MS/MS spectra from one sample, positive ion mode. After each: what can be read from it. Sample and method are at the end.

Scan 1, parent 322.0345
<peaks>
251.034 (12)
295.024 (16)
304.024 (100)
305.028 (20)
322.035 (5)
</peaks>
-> Candidate ion formulas, none certain: C9H12N3O8S+, score 0.20. Mass differences fit H2O to 304.024, HCN to 295.024. Retention time: 42.4 min.

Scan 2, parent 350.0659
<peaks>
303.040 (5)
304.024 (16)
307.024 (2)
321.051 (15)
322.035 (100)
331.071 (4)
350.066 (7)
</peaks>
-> Mass differences fit C2H4 to 322.035, C2H6O to 304.024. Retention time: 42.4 min.

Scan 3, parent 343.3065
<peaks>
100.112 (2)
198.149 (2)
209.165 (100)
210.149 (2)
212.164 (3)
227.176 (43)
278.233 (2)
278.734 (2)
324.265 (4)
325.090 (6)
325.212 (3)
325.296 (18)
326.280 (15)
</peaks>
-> The ion is C18H39N4O2+. Some main peaks are unassigned, so the spectrum may be mixed. Retention time: 42.5 min.

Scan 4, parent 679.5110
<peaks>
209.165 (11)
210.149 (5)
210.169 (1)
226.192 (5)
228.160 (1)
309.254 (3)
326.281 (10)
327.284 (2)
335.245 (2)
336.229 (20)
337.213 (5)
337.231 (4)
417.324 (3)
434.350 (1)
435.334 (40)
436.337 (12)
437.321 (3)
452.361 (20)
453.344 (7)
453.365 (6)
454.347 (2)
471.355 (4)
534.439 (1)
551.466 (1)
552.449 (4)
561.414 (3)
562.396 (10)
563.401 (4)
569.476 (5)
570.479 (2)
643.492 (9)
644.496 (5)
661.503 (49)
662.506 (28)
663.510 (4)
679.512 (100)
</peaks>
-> C36H67N6O6+; most likely C36H66N6O6 as [M+H]+. No structure assigned. Confidence 0.75. Retention time: 42.6 min.
Chance of each structure for C36H66N6O6 [M+H]+: 0.17 O=C1CCCCC(=O)NCCCCCCNC(=O)CCCCC(=O)NCCCCCCNC(=O)CCCCC(=O)NCCCCCCN1 | 0.83 other
Peaks: 679.512: precursor | 662.506: C36H66N6O5+• | 661.503: C36H65N6O5+ (loss of H2O) | 644.496: C36H64N6O4+• | 643.492: C36H63N6O4+ (loss of 2 H2O) | 562.396: C30H52N5O5+ | 453.344: C24H45N4O4+ | 452.361: C24H46N5O3+ | 435.334: C24H43N4O3+ | 336.229: C18H30N3O3+ | 326.281: C18H36N3O2+ | 309.254: C18H33N2O2+ | 226.192: C12H24N3O+ | 210.149: C12H20NO2+ | 209.165: C12H21N2O+

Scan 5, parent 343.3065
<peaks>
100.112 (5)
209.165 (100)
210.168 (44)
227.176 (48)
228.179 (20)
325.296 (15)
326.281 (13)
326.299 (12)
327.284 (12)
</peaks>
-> C18H39N4O2+; most likely C18H38N4O2 as [M+H]+. No structure assigned. Some main peaks are unassigned, so the spectrum may be mixed. Retention time: 42.9 min.

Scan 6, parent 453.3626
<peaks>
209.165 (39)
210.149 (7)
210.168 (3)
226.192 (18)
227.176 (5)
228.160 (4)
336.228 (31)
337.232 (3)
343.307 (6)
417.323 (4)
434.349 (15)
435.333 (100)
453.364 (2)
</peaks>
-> Ion formula probably C24H46N5O3+. The selected precursor is its M+1 isotope peak. Confidence 0.50. Retention time: 42.9 min.

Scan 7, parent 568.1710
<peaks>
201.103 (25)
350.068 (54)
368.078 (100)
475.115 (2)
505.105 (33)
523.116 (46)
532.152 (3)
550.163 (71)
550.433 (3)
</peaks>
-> Candidate ion formulas, none certain: C29H31NO9P+, score 0.72; C31H26N3O8+, score 0.23. The first would be C29H30NO9P as [M+H]+. Assuming C29H31NO9P+: fragments: 550.163 C29H29NO8P+, 523.116 C27H24O9P+, 505.105 C27H22O8P+, 350.068 C19H12NO6+. Mass differences fit H2O to 550.163, C2H7N to 523.116. Retention time: 43.2 min.

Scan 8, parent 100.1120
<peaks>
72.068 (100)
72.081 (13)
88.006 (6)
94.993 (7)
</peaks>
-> C6H14N+; most likely C6H13N as [M+H]+. No structure assigned. Some main peaks are unassigned, so the spectrum may be mixed. Retention time: 43.2 min.

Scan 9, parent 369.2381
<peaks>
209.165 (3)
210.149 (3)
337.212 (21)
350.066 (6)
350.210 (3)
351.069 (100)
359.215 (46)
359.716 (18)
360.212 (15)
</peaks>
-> Ion formula probably C19H33N2O5+. This scan alone may not settle the call. Some main peaks are unassigned, so the spectrum may be mixed. Retention time: 43.3 min.

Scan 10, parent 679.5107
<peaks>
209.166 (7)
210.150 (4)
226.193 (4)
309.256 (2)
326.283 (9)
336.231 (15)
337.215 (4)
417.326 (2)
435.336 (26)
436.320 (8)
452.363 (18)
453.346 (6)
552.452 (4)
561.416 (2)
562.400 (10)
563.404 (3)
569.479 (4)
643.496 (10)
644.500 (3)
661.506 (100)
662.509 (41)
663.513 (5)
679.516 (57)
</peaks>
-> C36H67N6O6+; most likely C36H66N6O6 as [M+H]+. No structure assigned. Retention time: 43.3 min.

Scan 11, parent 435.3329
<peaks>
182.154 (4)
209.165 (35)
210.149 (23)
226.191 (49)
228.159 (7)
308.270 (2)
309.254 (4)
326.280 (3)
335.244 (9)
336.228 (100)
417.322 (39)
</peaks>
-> Ion formula probably C24H43N4O3+. Possibly formed in the source. Confidence 0.65. Retention time: 43.3 min.
Peaks: 417.322: C24H41N4O2+ (loss of H2O) | 336.228: C18H30N3O3+ (loss of C6H13N) | 335.244: C18H31N4O2+ | 309.254: C18H33N2O2+ | 228.159: C12H22NO3+ | 226.191: C12H24N3O+ | 210.149: C12H20NO2+ | 209.165: C12H21N2O+

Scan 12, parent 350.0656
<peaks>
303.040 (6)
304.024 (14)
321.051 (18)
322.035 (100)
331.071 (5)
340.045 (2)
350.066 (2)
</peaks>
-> Mass differences fit C2H4 to 322.035, C2H6O to 304.024. Retention time: 43.5 min.

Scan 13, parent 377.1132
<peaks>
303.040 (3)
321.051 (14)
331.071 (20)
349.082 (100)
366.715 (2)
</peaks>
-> Candidate ion formulas, none certain: C21H17N2O5+, score 0.36; C19H22O6P+, score 0.13. Mass differences fit C2H4 to 349.082, C2H6O to 331.071, C4H8 to 321.051. Retention time: 43.5 min.

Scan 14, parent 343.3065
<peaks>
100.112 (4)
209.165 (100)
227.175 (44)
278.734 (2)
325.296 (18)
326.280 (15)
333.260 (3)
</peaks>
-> The ion is C18H39N4O2+. Some main peaks are unassigned, so the spectrum may be mixed. Retention time: 43.5 min.

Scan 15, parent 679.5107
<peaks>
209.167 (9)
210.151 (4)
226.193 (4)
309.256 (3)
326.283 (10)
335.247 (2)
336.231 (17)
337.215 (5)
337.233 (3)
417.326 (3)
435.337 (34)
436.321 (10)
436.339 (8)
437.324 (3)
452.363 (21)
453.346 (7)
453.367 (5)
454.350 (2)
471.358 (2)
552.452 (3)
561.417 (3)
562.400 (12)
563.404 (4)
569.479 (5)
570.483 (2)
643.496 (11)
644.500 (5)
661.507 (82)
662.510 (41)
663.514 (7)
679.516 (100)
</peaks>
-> C36H67N6O6+; most likely C36H66N6O6 as [M+H]+. No structure assigned. Confidence 0.75. Retention time: 43.7 min.
Chance of each structure for C36H66N6O6 [M+H]+: 0.17 O=C1CCCCC(=O)NCCCCCCNC(=O)CCCCC(=O)NCCCCCCNC(=O)CCCCC(=O)NCCCCCCN1 | 0.83 other
Peaks: 679.516: precursor | 453.346: C24H45N4O4+ | 436.321: C26H44O5+• | 435.337: C26H45NO4+• | 326.283: C23H36N+ | 309.256: C23H33+

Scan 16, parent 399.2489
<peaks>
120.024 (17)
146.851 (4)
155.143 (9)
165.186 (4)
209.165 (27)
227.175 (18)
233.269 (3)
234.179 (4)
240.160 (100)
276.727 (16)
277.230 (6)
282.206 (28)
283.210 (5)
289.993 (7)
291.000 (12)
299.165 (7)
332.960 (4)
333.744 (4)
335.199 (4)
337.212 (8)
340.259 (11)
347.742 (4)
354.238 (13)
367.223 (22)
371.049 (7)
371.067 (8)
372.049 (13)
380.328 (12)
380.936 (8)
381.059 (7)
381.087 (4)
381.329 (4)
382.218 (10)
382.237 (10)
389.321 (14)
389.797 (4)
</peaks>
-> Ion formula probably C20H35N2O6+. Confidence 0.81. Retention time: 43.9 min.
Peaks: 367.223: C19H31N2O5+ (loss of CH4O) | 337.212: C18H29N2O4+ (loss of C2H6O2) | 299.165: C19H23O3+ | 282.206: C16H28NO3+ | 240.160: C13H22NO3+ | 227.175: C12H23N2O2+ | 209.165: C12H21N2O+ | 155.143: C10H19O+

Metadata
Source given for the study: environmental samples
Mass spectrometer: LTQ Orbitrap Velos Pro
Setting: East Elk stream
Material: stream water
Time: day 7
Treatment: DBNPA biocide
Microcosm type: biotic
Health: hydraulic fracturing unimpacted
Study: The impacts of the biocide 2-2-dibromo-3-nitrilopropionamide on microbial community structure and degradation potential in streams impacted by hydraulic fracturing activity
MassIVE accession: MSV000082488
